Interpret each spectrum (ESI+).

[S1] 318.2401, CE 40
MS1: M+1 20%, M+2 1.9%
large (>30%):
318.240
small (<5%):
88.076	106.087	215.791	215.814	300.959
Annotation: Best ion formula, uncertain: C18H33NNaO2+. This ion alone may not settle the call. Observed at 437 s.

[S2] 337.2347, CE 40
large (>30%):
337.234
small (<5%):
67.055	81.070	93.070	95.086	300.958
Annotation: Likely formula C18H34O4 ([M+Na]+, ion C18H34NaO4+). This ion alone may not settle the call. The spectrum may be mixed. Observed at 438 s.
Peaks: 67.055 C5H7+; 81.070 C6H9+; 93.070 C7H9+; 95.086 C7H11+; 337.234 precursor

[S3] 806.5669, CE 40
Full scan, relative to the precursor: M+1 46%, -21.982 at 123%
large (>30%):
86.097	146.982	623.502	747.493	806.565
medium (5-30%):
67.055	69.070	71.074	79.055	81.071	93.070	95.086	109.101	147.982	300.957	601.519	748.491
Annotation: Likely formula C44H82NO8P ([M+Na]+, ion C44H82NNaO8P+). Class: Glycerophospholipids. Observed at 438 s.
Peaks: 67.055 C5H7+; 69.070 C5H9+; 79.055 C6H7+; 81.071 C6H9+; 86.097 C5H12N+; 93.070 C7H9+; 95.086 C7H11+; 109.101 C8H13+; 146.982 C2H5NaO4P+; 747.493 C41H73NaO8P+ (C3H9N lost); 748.491 C40H72NNaO8P+ (C4H10 lost); 806.565 precursor

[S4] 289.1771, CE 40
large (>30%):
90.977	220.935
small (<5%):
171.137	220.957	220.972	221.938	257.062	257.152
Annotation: Best ion formula, uncertain: C16H26NaO3+. This ion alone may not settle the call. Much of the strong signal is not assigned to this ion. The spectrum may be mixed. Observed at 438 s.

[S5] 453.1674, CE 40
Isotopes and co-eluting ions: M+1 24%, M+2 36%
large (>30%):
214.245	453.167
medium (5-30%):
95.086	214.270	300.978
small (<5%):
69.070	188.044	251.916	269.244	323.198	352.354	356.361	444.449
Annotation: Best ion formula, uncertain: C24H30KO6+. This ion alone may not settle the call. Observed at 438 s.

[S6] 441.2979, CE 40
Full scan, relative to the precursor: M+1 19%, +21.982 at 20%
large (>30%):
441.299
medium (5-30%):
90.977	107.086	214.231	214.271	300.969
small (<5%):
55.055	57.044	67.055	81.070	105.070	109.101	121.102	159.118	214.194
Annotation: Best ion formula, uncertain: C26H42NaO4+. Observed at 438 s.

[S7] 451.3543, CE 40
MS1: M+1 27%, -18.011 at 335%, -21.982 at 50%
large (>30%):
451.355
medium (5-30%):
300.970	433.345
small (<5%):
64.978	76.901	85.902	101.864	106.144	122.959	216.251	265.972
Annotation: Best ion formula, uncertain: C29H48NaO2+. This ion alone may not settle the call. Observed at 438 s.

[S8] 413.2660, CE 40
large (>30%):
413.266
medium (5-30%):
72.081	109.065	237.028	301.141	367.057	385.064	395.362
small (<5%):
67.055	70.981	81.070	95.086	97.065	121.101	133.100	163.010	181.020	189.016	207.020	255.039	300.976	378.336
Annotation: Likely formula C24H38O4 ([M+Na]+, ion C24H38NaO4+). The spectrum may be mixed. Observed at 438 s.

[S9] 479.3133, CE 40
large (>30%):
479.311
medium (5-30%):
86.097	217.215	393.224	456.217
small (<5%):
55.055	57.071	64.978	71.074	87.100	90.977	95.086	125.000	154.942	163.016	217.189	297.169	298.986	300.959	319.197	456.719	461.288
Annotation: Fragments with one fitting formula: 95.086 C7H11+, 86.097 C5H12N+, 57.071 C4H9+, 55.055 C4H7+. The spectrum may be mixed. Observed at 438 s.

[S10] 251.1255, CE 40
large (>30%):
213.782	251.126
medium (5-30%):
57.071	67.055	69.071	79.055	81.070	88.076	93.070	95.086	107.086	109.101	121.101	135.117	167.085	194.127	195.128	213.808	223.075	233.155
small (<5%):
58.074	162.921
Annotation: Best ion formula, uncertain: C12H20NaO4+. This spectrum alone may not be enough to confirm it. The spectrum may be mixed. Observed at 438 s.

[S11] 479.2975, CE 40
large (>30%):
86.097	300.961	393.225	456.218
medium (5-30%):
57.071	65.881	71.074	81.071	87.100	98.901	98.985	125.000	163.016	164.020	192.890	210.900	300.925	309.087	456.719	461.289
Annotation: Fragments with one fitting formula: 86.097 C5H12N+, 81.071 C6H9+, 57.071 C4H9+. The spectrum may be mixed. Observed at 439 s.

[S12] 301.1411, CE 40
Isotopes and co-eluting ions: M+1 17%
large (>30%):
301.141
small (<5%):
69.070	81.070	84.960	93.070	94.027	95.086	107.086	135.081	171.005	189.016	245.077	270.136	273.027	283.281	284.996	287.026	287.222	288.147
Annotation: The ion is C16H22NaO4+. This scan alone may not settle the call. Observed at 439 s.

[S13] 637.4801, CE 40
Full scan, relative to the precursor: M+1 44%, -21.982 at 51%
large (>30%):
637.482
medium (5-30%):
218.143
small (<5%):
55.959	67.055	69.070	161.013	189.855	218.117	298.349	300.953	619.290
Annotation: Fragments with one fitting formula: 69.070 C5H9+, 67.055 C5H7+. Observed at 439 s.

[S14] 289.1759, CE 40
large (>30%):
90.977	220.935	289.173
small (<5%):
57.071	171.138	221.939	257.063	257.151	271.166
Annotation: Reads as inorganic or metal-containing ion. This scan alone may not settle the call. The spectrum may be mixed. Observed at 439 s.

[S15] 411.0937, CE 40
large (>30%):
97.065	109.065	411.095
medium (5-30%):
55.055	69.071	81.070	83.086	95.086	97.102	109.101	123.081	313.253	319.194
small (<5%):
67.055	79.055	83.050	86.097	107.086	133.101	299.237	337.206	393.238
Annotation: Formula candidates: C18H19O11+ (76% of fragment height); C19H15N4O7+ (80% of fragment height). Fragments with one fitting formula: 133.101 C10H13+, 123.081 C8H11O+, 109.101 C8H13+, 109.065 C7H9O+, 107.086 C8H11+, 97.102 C7H13+, 97.065 C6H9O+, 95.086 C7H11+, 86.097 C5H12N+, 83.086 C6H11+, 83.050 C5H7O+, 81.070 C6H9+, 79.055 C6H7+, 69.071 C5H9+, 67.055 C5H7+, 55.055 C4H7+. The spectrum may be mixed. Observed at 439 s.

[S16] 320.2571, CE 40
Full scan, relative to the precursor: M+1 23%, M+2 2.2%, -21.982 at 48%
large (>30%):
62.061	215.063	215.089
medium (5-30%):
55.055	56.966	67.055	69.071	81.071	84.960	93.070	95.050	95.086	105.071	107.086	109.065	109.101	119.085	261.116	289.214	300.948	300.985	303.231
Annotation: The ion is C18H35NNaO2+. This ion alone may not settle the call. Observed at 439 s.

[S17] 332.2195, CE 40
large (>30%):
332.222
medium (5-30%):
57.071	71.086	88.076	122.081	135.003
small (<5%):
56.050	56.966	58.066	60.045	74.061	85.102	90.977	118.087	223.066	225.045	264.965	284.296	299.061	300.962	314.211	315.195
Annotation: Best ion formula, uncertain: C20H30NO3+. The spectrum may be mixed. Observed at 439 s.
Peaks: 56.050 C3H6N+; 57.071 C4H9+; 58.066 C3H8N+; 60.045 C2H6NO+; 71.086 C5H11+; 74.061 C3H8NO+; 85.102 C6H13+; 88.076 C4H10NO+; 118.087 C5H12NO2+; 122.081 C4H12NO3+; 314.211 C20H28NO2+ (H2O lost); 315.195 C20H27O3+ (NH3 lost); 332.222 precursor

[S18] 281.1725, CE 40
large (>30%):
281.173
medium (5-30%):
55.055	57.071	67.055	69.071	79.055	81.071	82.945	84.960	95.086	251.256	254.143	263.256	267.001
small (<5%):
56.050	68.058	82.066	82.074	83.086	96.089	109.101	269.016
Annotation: Best ion formula, uncertain: C14H26NaO4+. This scan alone may not settle the call. The spectrum may be mixed. Observed at 439 s.

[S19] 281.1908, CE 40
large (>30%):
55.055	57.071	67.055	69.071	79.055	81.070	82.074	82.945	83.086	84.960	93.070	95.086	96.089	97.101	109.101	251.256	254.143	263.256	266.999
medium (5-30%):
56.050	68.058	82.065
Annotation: Fragments with one fitting formula: 109.101 C8H13+, 97.101 C7H13+, 95.086 C7H11+, 93.070 C7H9+, 83.086 C6H11+, 81.070 C6H9+, 79.055 C6H7+, 69.071 C5H9+, 67.055 C5H7+, 57.071 C4H9+, 56.050 C3H6N+, 55.055 C4H7+. The spectrum may be mixed. Observed at 439 s.

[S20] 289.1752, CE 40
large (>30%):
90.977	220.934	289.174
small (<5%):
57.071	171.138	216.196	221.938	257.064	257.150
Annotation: Reads as inorganic or metal-containing ion. This scan alone may not settle the call. The spectrum may be mixed. Observed at 440 s.

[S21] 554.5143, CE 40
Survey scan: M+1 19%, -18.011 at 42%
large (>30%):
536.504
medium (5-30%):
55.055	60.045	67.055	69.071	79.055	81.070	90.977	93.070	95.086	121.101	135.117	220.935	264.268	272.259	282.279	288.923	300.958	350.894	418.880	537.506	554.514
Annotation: Probably Cer 34:1;O3, C34H67NO4, as [M+H]+. Observed at 440 s.
Peaks: 55.055 C4H7+; 60.045 C2H6NO+; 67.055 C5H7+; 69.071 C5H9+; 79.055 C6H7+; 81.070 C6H9+; 93.070 C7H9+; 95.086 C7H11+; 121.101 C9H13+; 135.117 C10H15+; 264.268 C18H34N+; 272.259 C16H34NO2+; 282.279 C18H36NO+; 536.504 C34H66NO3+ (H2O lost); 554.514 precursor

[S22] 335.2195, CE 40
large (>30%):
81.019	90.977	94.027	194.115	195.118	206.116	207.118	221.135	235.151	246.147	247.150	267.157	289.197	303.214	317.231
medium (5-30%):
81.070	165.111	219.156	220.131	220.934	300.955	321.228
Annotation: Best ion formula, uncertain: C18H32NaO4+. This scan alone may not settle the call. The spectrum may be mixed. Observed at 440 s.

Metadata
Species: Triticum aestivum
Instrument: Thermo Q Exactive HF-X Orbitrap
Sample metadata: material: grain; extract: 80% methanol; strain: Zhengmai 7698; method: positive polarity, C18; chromatography: Reversed phase; Thermo Hypersil GOLD C18 (100 x 2.1mm, 1.9um); cultivar: ZM7698
Title: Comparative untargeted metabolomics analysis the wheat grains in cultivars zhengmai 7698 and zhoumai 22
